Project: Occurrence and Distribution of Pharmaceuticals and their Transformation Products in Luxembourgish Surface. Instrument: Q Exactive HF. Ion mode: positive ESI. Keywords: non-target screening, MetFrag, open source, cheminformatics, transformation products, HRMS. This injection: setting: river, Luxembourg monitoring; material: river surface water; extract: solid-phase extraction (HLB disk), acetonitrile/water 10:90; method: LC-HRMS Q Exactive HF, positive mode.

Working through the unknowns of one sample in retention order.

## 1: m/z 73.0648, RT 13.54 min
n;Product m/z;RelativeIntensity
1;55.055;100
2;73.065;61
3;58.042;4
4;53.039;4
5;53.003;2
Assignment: C4H9O+; most likely C4H8O as [M+H]+. No structure assigned. Class: Organooxygen compounds.
Ranked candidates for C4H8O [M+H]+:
- Butanone, CCC(C)=O (47%)
- 2-methylpropanal, CC(C)C=O (11%)
- something else (42%)
Fragment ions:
- 73.065 C4H9O+ (precursor)
- 55.055 C4H7+ (H2O lost)

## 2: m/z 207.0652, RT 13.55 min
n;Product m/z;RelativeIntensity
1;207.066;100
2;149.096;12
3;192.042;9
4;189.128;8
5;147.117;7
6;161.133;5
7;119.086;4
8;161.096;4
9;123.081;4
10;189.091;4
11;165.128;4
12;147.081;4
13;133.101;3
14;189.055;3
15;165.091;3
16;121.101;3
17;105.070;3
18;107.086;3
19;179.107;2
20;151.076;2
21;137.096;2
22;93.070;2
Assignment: C11H11O4+; most likely C11H10O4 as [M+H]+. No structure assigned.

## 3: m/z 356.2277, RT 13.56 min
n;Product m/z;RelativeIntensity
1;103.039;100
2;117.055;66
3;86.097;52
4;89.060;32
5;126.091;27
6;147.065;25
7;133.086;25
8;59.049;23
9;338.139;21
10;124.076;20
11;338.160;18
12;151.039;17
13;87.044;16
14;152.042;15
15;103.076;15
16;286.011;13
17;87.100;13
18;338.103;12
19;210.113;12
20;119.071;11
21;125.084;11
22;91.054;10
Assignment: Fragments with one fitting formula: 133.086 C6H13O3+, 126.091 C7H12NO+, 124.076 C7H10NO+, 119.071 C5H11O3+, 117.055 C5H9O3+, 103.076 C5H11O2+, 103.039 C4H7O3+, 91.054 C7H7+, 89.060 C4H9O2+, 87.044 C4H7O2+, 86.097 C5H12N+, 59.049 C3H7O+. Commonly read as 133.086 (polyethylene glycol unit), 89.060 (polyethylene glycol unit), 86.097 (leucine or isoleucine immonium), though other structures fit. Ranked ion formulas (unconfirmed): C15H34NO8+ 0.50. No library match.

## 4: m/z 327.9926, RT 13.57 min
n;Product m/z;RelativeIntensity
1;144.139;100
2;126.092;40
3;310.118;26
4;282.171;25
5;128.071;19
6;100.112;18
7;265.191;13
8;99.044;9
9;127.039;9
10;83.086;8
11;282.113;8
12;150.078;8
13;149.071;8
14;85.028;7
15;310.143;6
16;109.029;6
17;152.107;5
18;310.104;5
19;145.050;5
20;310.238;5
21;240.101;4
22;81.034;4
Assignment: Fragments with one fitting formula: 127.039 C6H7O3+, 126.092 C7H12NO+, 109.029 C6H5O2+, 100.112 C6H14N+, 99.044 C5H7O2+, 85.028 C4H5O2+, 83.086 C6H11+. Formula: undetermined. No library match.

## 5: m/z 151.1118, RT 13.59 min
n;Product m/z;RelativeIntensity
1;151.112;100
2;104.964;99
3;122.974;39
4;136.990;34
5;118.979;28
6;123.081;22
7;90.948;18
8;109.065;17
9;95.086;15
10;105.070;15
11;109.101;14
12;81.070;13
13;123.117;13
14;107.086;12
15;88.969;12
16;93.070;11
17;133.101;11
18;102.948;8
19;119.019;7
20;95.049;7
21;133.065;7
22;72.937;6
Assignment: Ion formula probably C10H15O+.

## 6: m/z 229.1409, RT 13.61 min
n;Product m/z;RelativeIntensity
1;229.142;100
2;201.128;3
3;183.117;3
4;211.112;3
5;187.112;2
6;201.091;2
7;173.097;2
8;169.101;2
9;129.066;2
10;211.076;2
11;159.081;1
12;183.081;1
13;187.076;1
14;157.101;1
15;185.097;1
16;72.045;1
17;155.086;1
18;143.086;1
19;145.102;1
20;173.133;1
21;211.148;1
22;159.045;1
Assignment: Ion formula probably C10H22NaO4+. This ion alone may not settle the call.

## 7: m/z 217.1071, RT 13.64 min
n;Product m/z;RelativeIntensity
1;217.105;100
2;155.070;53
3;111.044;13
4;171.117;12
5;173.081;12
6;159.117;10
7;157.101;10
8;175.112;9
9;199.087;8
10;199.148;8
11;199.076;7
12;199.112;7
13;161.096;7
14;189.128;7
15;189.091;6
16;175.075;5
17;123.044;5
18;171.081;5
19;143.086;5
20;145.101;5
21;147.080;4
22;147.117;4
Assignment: Fragments with one fitting formula: 155.070 C8H11O3+, 147.117 C11H15+, 111.044 C6H7O2+. Ranked ion formulas (unconfirmed): C10H17O5+ 0.41. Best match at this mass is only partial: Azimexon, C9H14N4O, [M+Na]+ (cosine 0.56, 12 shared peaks).

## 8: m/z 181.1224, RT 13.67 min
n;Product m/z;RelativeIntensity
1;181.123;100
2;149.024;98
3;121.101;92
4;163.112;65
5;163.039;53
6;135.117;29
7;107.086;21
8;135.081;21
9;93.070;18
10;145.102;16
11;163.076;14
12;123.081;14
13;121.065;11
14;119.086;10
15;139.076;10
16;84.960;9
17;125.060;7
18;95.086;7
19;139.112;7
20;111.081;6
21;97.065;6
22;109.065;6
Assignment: C11H17O2+; most likely C11H16O2 as [M+H]+. No structure assigned.
Ranked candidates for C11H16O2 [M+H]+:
- Dihydroactinidiolide, CC1(C)CCCC2(C)OC(=O)C=C12 (22%)
- something else (78%)
Fragment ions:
- 181.123 C11H17O2+ (precursor)
- 163.112 C11H15O+ (H2O lost)
- 145.102 C11H13+ (2 H2O lost)
- 139.112 C9H15O+ (C2H2O lost)
- 139.076 C8H11O2+ (C3H6 lost)
- 135.117 C10H15+ (CH2O2 lost)
- 135.081 C9H11O+ (C2H6O lost)
- 125.060 C7H9O2+ (C4H8 lost)
- 123.081 C8H11O+ (C3H6O lost)
- 121.101 C9H13+ (C2H4O2 lost)
- 121.065 C8H9O+ (C3H8O lost)
- 119.086 C9H11+ (C2H6O2 lost)
- 111.081 C7H11O+ (C4H6O lost)
- 109.065 C7H9O+ (C4H8O lost)
- 107.086 C8H11+ (C3H6O2 lost)
- 97.065 C6H9O+ (C5H8O lost)
- 95.086 C7H11+ (C4H6O2 lost)
- 93.070 C7H9+ (C4H8O2 lost)
